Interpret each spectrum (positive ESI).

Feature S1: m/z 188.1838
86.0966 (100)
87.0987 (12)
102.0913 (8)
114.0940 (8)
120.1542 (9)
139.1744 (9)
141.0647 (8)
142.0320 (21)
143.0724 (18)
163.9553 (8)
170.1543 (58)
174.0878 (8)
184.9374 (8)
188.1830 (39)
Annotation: Ion C10H23N2O+, likely [M+H]+ of C10H22N2O; structure open. What was isolated is the M+1 isotope of that ion. It comes off at 1.0 min.

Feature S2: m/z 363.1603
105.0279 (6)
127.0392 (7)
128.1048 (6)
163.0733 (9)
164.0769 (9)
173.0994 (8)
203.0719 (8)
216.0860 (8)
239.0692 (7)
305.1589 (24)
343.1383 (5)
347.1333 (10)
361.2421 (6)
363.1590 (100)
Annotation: By mass alone: 127.0392 C6H7O3+. No formula scored well. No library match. It comes off at 2.1 min.

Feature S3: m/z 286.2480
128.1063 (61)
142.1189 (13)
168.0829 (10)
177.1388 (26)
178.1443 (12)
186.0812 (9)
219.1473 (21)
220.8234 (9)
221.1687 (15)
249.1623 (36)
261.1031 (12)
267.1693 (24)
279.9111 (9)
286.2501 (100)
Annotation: By mass alone: 128.1063 C7H14NO+. No formula scored well. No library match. It comes off at 1.9 min.

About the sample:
Sample origin: Homo sapiens
Mass spectrometer: maXis
Study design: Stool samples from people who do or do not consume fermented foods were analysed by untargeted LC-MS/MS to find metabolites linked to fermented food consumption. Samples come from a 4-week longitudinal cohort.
Sample: material: feces
Title: Danone fermentation study
